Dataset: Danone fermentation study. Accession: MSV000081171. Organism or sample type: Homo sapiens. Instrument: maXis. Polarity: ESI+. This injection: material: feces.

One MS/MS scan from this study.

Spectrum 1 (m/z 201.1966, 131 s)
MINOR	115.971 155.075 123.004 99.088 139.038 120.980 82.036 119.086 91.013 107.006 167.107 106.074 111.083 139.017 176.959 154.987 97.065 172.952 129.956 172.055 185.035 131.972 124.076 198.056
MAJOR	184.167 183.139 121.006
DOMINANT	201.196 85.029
Best ion formula, uncertain: C11H25N2O+. A better scan would help confirm this.
